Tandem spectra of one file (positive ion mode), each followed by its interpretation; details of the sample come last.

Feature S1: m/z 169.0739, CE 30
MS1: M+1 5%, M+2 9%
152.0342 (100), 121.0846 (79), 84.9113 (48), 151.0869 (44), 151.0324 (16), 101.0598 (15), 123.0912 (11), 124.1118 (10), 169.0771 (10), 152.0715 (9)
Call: The ion is C6H14KN2O+. This ion alone may not settle the call. Retention time: 6.8 min.

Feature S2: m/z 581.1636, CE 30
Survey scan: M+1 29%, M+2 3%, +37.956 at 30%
581.1636 (100, C25H34KO13+ (precursor)), 537.1742 (10, C24H34KO11+ (CO2 lost)), 493.1831 (4, C23H34KO9+ (C2O4 lost)), 64.5708 (3), 212.7357 (3), 64.5752 (2)
Call: C25H34KO13+; most likely C25H34O13 as [M+K]+. No structure assigned. This ion alone may not settle the call. Retention time: 6.8 min.

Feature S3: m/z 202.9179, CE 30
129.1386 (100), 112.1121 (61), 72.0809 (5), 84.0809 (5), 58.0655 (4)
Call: Unknown. The spectrum may be mixed. Retention time: 6.8 min.

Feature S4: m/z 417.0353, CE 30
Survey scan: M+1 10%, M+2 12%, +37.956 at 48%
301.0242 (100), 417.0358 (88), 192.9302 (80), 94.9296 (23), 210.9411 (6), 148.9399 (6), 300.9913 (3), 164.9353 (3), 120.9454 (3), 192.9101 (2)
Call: Likely inorganic or metal-containing ion. Retention time: 6.8 min.

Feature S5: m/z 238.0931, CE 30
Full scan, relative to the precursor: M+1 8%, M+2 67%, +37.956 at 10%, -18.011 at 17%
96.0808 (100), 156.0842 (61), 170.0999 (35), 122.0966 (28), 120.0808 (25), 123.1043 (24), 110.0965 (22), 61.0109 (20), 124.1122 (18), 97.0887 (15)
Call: Tentative formulas, best first: C9H20NO2S2+ (score 0.89, explains 100%). The first would be C9H19NO2S2 as [M+H]+. If C9H20NO2S2+: fragments: 170.0999 C9H16NS+, 156.0842 C8H14NS+, 124.1122 C8H14N+, 122.0966 C8H12N+, 120.0808 C8H10N+, 110.0965 C7H12N+, 96.0808 C6H10N+, 61.0109 C2H5S+. Retention time: 6.9 min.

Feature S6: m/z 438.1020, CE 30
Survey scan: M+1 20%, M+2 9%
438.1018 (100, C15H29KNO7S2+ (precursor)), 276.0489 (28, C9H19KNO2S2+), 242.0609 (18, C9H17KNO2S+), 226.0665 (2, C9H17KNOS+), 374.1040 (1), 242.0863 (1), 229.7961 (1), 296.9502 (1)
Call: C15H29KNO7S2+; most likely C15H29NO7S2 as [M+K]+. No structure assigned. This ion alone may not settle the call. Retention time: 6.9 min.

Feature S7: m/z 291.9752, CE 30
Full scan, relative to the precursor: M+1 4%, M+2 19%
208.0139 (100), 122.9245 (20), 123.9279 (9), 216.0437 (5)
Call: Likely inorganic or metal-containing ion. A better scan would help confirm this. Retention time: 7.1 min.

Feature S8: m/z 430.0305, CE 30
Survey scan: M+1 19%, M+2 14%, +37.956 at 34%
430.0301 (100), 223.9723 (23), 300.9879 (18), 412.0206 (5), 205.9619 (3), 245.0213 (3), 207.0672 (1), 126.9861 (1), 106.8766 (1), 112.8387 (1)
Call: Likely inorganic or metal-containing ion. Retention time: 7.1 min.

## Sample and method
Sample origin: Arabidopsis thaliana
MS platform: Thermo Q Exactive HF hybrid Orbitrap
Material: plant tissue
Method: HILIC amide, positive mode
Title: Arabidopsis Nit1 knockout metabolomics
